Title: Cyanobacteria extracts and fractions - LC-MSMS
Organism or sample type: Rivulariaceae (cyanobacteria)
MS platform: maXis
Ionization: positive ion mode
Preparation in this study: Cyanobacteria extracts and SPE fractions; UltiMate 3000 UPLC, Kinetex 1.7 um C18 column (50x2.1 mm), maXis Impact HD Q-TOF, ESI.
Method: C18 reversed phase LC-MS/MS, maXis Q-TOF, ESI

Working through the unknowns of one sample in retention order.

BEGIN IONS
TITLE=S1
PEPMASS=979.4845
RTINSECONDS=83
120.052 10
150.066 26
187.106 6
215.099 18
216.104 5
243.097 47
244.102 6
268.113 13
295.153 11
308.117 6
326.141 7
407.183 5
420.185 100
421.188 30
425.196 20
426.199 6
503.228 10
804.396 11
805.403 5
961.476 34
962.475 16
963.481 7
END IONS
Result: Tentative composition C48H67N8O14+. Confidence 0.51.
Assigned peaks: 150.066 = C7H8N3O+

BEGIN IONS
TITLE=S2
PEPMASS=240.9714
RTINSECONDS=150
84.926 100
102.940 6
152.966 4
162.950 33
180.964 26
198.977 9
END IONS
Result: Likely inorganic or metal-containing ion. Confidence 0.80.

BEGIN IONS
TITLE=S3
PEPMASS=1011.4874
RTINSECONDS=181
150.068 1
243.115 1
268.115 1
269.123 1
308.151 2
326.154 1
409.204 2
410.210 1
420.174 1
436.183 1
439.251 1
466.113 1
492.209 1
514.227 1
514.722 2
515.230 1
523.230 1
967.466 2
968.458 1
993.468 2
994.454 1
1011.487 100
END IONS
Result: Losses from the precursor: NH3 to 994.454, H2O to 993.468. No formula scored well. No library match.

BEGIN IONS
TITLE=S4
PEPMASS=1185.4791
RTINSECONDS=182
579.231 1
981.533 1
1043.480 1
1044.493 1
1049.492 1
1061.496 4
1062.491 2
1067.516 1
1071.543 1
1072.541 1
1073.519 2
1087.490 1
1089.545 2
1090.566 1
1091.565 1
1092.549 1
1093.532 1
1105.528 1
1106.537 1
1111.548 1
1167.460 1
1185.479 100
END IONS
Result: Losses from the precursor: H2O to 1167.460, H3PO4 to 1087.490. No formula scored well. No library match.

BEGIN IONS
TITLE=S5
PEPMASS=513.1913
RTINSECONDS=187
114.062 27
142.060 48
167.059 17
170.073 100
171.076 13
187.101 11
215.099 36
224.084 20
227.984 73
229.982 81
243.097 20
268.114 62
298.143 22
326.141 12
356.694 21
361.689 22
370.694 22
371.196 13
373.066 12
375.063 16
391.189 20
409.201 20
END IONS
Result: Small ions: 142.060 C5H8N3O2+. No formula scored well. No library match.

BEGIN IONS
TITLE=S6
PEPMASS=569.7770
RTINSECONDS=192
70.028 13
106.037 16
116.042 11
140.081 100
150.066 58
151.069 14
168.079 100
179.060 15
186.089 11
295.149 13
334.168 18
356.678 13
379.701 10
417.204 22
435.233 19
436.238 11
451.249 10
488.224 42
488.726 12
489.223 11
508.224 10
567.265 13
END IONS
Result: Small ions: 70.028 C3H4NO+. No formula scored well. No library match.

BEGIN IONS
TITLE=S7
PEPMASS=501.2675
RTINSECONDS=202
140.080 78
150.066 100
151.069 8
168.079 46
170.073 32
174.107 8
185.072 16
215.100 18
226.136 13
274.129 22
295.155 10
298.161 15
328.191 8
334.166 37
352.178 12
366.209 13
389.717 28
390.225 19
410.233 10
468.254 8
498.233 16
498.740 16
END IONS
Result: No formula scored well. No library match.

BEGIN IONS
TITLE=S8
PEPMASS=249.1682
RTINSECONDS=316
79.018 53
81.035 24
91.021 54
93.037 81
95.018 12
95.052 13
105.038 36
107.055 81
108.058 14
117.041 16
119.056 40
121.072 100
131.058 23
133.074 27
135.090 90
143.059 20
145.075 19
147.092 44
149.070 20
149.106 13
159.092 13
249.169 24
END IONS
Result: No formula scored well. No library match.

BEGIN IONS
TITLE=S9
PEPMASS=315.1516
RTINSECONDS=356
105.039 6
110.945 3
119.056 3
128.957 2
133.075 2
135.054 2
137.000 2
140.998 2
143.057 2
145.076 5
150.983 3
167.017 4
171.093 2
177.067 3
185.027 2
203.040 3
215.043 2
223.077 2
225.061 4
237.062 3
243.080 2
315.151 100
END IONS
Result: No formula scored well. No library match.

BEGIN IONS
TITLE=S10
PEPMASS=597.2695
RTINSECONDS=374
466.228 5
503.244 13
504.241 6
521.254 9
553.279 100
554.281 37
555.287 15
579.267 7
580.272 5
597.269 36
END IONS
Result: Tentative composition C31H42NaO10+. Confidence 0.82.
Assigned peaks: 597.269 = C31H42NaO10+ precursor; 553.279 = C30H42NaO8+

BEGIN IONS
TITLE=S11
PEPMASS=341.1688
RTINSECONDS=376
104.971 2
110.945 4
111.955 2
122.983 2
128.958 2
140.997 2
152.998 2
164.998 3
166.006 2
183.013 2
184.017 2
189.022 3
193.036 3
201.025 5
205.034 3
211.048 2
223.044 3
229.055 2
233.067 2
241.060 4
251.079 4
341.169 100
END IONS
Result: No formula scored well. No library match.

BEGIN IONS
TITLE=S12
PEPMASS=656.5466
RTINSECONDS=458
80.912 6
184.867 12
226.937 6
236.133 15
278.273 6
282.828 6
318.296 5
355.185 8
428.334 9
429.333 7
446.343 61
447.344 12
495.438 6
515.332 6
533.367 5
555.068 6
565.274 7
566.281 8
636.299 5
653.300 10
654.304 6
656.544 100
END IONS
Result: No formula scored well. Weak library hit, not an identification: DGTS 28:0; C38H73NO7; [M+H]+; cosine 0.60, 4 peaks.

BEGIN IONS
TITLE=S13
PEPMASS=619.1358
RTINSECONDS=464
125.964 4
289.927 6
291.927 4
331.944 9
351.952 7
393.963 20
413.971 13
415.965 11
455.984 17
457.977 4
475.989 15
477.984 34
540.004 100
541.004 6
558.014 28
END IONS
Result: Likely inorganic or metal-containing ion. Confidence 0.80.

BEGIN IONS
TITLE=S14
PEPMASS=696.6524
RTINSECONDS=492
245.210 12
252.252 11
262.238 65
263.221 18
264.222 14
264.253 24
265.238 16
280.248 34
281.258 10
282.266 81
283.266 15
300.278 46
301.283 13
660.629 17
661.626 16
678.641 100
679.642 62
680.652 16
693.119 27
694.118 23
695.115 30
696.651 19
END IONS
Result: Tentative composition C43H86NO5+.

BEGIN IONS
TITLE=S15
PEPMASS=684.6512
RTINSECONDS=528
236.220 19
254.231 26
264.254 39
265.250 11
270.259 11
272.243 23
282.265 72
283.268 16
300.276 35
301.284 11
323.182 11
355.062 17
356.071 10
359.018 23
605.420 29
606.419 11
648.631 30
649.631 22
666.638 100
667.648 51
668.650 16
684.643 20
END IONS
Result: Ion C42H86NO5+, likely [M+H]+ of C42H85NO5; structure open.

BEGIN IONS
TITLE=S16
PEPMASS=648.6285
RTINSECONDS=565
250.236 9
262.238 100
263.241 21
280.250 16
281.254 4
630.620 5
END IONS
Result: Ion C42H82NO3+, likely [M+H]+ of C42H81NO3; structure open. Confidence 0.79.
Assigned peaks: 630.620 = C42H80NO2+; 262.238 = C14H32NO3+

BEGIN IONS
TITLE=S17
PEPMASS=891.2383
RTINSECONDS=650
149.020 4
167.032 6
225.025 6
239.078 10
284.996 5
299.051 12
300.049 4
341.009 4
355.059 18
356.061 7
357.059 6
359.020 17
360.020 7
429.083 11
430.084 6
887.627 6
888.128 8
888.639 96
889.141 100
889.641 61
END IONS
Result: Tentative composition C42H44NaO20+. Some main peaks are unassigned, so the spectrum may be mixed.

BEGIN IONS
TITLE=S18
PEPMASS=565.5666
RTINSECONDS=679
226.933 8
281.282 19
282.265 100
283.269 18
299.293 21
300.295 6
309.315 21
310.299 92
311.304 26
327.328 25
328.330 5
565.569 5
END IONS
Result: Formula candidates: C36H73N2O2+ (71% of fragment height). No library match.

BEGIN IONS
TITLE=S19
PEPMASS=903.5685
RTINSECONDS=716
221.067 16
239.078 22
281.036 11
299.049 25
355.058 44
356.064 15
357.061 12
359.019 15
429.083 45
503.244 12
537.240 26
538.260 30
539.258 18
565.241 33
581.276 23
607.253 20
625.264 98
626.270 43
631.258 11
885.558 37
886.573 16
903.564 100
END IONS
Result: Tentative composition C55H75N4O7+. Class: Tetrapyrroles and derivatives. Confidence 0.61.
Assigned peaks: 903.564 = C55H75N4O7+ precursor; 885.558 = C55H73N4O6+; 625.264 = C35H37N4O7+; 607.253 = C35H35N4O6+; 581.276 = C34H37N4O5+; 565.241 = C33H33N4O5+; 539.258 = C38H35O3+; 538.260 = C34H36NO5+; 537.240 = C33H33N2O5+; 239.078 = C9H11N4O4+; 221.067 = C9H9N4O3+
Possible structures for C55H74N4O7 [M+H]+ (probability): C=Cc1c(C)c2cc3nc(c4c5nc(cc6[nH]c(cc1[nH]2)c(C)c6CC)C(C)=C5C(=O)OC4(O)C(=O)OC)C(CCC(=O)OCC=C(C)CCCC(C)CCCC(C)CCCC(C)C)C3C (14%); C=Cc1c(C)c2cc3nc(c4c5nc(cc6[nH]c(cc1[nH]2)c(C)c6CC)C(C)=C5C1(O)OOC41C(=O)OC)C(CCC(=O)OCC=C(C)CCCC(C)CCCC(C)CCCC(C)C)C3C (7%); not listed (79%)

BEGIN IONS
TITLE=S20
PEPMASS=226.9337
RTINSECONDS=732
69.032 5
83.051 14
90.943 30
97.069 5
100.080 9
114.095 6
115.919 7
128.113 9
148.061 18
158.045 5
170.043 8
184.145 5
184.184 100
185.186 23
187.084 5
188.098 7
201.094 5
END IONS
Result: Likely inorganic or metal-containing ion. This scan alone may not settle the call. Confidence 0.75.
